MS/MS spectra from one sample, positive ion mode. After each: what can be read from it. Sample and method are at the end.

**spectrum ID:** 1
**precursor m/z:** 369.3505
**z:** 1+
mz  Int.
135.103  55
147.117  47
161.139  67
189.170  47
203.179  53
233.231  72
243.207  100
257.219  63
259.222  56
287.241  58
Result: Tentative composition C27H45+. This scan alone may not settle the call. Some main peaks are unassigned, so the spectrum may be mixed. tR 28.2 min.

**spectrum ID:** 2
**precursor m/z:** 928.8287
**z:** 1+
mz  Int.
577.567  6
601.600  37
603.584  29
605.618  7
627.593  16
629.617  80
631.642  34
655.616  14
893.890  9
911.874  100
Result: Tentative composition C59H110NO6+. tR 28.2 min.

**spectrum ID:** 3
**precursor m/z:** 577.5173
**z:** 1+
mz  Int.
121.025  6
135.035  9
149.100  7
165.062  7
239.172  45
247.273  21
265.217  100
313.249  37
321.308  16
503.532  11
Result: Tentative composition C37H69O4+. This scan alone may not settle the call. tR 28.3 min.

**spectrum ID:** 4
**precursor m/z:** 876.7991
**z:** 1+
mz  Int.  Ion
577.578  100
603.553  62  C36H75O6+
859.769  13
Result: Tentative composition C55H106NO6+. tR 28.0 min.

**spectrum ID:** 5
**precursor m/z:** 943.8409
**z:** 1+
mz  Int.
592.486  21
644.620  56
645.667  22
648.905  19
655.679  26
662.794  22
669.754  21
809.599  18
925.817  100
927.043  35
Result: Tentative composition C59H111N2O6+. Another ion of the same compound would help confirm this. tR 28.2 min.

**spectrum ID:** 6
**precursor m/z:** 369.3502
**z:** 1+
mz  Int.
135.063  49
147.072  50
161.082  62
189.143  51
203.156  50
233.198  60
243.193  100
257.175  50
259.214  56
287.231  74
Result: Tentative composition C27H45+. This scan alone may not settle the call. Some main peaks are unassigned, so the spectrum may be mixed. tR 28.0 min.

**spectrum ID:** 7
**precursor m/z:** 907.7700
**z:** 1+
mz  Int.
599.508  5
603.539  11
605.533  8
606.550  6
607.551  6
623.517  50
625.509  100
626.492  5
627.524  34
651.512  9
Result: Tentative composition C57H104NaO6+. This scan alone may not settle the call. tR 28.2 min.

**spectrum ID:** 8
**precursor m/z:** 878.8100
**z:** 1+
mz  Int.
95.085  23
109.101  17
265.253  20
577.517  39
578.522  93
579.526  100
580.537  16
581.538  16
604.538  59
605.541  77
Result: Tentative composition C55H106NO6+. The selected precursor is its M+2 isotope peak. tR 28.2 min.

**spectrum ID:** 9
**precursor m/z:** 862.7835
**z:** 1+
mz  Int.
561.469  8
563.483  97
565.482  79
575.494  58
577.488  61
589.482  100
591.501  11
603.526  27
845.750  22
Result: The ion is C54H104NO6+. tR 28.0 min.

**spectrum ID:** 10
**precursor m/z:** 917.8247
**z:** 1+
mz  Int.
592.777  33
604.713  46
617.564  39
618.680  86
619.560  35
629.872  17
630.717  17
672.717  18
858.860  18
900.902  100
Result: Tentative composition C57H109N2O6+. Another ion of the same compound would help confirm this. tR 28.2 min.

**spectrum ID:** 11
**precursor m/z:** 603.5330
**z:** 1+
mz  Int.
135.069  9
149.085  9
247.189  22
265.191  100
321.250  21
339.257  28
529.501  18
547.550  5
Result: The ion is C39H71O4+. This scan alone may not settle the call. tR 28.1 min.

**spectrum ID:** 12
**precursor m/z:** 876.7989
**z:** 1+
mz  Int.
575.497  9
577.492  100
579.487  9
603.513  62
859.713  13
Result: The ion is C55H106NO6+. This scan alone may not settle the call. Some main peaks are unassigned, so the spectrum may be mixed. tR 28.2 min.

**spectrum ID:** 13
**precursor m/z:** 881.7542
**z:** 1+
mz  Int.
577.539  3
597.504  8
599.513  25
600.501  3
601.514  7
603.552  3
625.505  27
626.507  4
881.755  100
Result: The ion is C55H102NaO6+. This scan alone may not settle the call. tR 28.3 min.

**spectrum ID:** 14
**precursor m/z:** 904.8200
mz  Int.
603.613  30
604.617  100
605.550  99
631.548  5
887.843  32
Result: Tentative composition C57H108NO6+. tR 28.1 min.

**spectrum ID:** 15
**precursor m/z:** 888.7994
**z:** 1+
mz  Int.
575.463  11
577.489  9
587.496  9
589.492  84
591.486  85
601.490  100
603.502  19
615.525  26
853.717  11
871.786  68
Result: Tentative composition C56H106NO6+. tR 28.0 min.

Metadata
Source: Homo sapiens
Acquired on: LTQ Velos ETD
Method: LC-MS/MS lipidomics positive mode
Material: blood plasma
Clinical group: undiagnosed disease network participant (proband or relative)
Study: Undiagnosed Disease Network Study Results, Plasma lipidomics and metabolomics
